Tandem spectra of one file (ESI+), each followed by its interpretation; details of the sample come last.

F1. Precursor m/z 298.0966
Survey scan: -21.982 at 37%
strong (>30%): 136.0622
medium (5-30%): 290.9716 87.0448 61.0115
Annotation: Likely 5'-methylthioadenosine, CSCC1OC(n2cnc3c(N)ncnc32)C(O)C1O or a close isomer (C11H15N5O3S, [M+H]+). It comes off at 0.4 min. Energy setting: 40.
Structure candidates for C11H15N5O3S [M+H]+, most likely first: 45% 5'-methylthioadenosine, CSCC1OC(n2cnc3c(N)ncnc32)C(O)C1O; 55% none of these

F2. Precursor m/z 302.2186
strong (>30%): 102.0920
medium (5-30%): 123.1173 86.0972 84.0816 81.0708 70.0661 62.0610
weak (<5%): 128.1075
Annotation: Best ion formula, uncertain: C13H28N5O3+. This spectrum alone may not be enough to confirm it. The spectrum may be mixed. It comes off at 0.4 min. Energy setting: 40.

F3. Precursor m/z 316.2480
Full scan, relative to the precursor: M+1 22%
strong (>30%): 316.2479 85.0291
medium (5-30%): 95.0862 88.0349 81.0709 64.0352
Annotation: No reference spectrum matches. Ranked ion formulas (unconfirmed): C17H34NO4+ (72% of fragment height). Low-mass fragments fit 95.0862 C7H11+, 85.0291 C4H5O2+, 81.0709 C6H9+. It comes off at 0.6 min. Energy setting: 40.

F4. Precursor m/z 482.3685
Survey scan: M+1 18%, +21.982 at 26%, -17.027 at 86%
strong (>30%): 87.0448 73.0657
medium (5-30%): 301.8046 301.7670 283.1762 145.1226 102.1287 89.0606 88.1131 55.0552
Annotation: Likely formula C24H48O8 ([M+NH4]+, ion C24H52NO8+). It comes off at 0.6 min. Energy setting: 40.

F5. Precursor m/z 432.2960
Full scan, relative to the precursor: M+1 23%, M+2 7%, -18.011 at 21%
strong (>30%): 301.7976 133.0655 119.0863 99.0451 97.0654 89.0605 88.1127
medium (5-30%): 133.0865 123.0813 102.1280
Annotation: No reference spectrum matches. Ranked ion formulas (unconfirmed): C22H42NO7+ (71% of fragment height). Assuming C22H42NO7+: main product ions: 133.0655 C9H9O+, 88.1127 C5H14N+. It comes off at 0.6 min. Energy setting: 40.

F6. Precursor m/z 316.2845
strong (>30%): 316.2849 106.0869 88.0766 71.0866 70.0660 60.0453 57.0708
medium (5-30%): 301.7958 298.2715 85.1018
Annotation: Main product ions: 106.0869 C4H12NO2+, 57.0708 C4H9+. Likely formula C18H37NO3 ([M+H]+, ion C18H38NO3+). Class: Fatty Acyls. The spectrum may be mixed. It comes off at 1.0 min. Energy setting: 40.
Structure candidates for C18H37NO3 [M+H]+, most likely first: 19% CCCCCCCCCCCCCC(=O)NC(CO)C(C)O (in silico); 81% none of these

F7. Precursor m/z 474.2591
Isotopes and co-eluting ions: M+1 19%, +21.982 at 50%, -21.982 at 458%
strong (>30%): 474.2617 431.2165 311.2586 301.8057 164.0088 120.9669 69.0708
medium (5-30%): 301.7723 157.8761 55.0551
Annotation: Best ion formula, uncertain: C21H42NNaO7P+. It comes off at 1.0 min. Energy setting: 40.

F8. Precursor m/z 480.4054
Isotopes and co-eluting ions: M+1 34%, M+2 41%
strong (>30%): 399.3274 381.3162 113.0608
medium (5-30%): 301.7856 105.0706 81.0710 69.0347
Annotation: Best ion formula, uncertain: C29H54NO4+. A better scan would help confirm this. It comes off at 1.0 min. Energy setting: 40.

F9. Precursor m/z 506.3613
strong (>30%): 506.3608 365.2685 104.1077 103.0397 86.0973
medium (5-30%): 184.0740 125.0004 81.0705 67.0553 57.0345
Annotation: Fragment formulas: 104.1077 C5H14NO+, 103.0397 C4H7O3+, 86.0973 C5H12N+. Probably LPC O-18:2, C26H52NO6P, as [M+H]+. The spectrum may be mixed. It comes off at 1.4 min. Energy setting: 40.

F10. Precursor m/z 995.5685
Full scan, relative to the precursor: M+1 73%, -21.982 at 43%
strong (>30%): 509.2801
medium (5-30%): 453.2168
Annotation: Tentatively CC(C)(C)c1cc2c(c(C(C)(C)C)c1)OP(=O)(O)Oc1c(cc(C(C)(C)C)cc1C(C)(C)C)C2 (C29H43O4P, [2M+Na]+). This ion alone may not settle the call. It comes off at 1.5 min. Energy setting: 40.

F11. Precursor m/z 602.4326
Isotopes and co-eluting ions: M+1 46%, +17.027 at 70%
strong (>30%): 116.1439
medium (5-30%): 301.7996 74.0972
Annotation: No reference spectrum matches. Ranked ion formulas (unconfirmed): C36H61NO4P+ (60% of fragment height). Low-mass fragments fit 116.1439 C7H18N+, 74.0972 C4H12N+. It comes off at 1.5 min. Energy setting: 40.

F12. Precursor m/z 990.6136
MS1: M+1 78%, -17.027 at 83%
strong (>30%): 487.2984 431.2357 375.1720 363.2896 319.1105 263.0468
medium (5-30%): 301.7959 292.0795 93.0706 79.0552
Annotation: Tentatively CC(C)(C)c1cc2c(c(C(C)(C)C)c1)OP(=O)(O)Oc1c(cc(C(C)(C)C)cc1C(C)(C)C)C2 (C29H43O4P, [2M+NH4]+). This ion alone may not settle the call. It comes off at 1.5 min. Energy setting: 40.

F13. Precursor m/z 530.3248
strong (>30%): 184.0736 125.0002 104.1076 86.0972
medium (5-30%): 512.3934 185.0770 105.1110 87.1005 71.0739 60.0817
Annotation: Likely formula C27H48NO7P ([M+H]+, ion C27H49NO7P+). Class: Glycerophospholipids. The spectrum may be mixed. It comes off at 1.6 min. Energy setting: 40.

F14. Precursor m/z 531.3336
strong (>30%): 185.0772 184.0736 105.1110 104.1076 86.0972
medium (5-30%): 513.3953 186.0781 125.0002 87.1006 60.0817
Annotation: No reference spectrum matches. No formula scored well. Low-mass fragments fit 104.1076 C5H14NO+, 86.0972 C5H12N+. Often a marker: 104.1076 (choline); isomers are possible. The spectrum may be mixed. It comes off at 1.6 min. Energy setting: 40.

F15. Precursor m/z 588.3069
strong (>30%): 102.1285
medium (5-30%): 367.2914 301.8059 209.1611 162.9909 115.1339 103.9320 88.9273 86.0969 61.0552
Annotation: Best ion formula, uncertain: C27H52KNO8P+. This ion alone may not settle the call. The spectrum may be mixed. It comes off at 1.8 min. Energy setting: 40.

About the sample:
Organism or sample type: Homo sapiens; Rickettsia parkeri
Acquired on: Thermo Q Exactive HF hybrid Orbitrap
This injection: treatment: Rickettsia parkeri infection; material: A549 cells; time: 4 days; strain: A549
Title: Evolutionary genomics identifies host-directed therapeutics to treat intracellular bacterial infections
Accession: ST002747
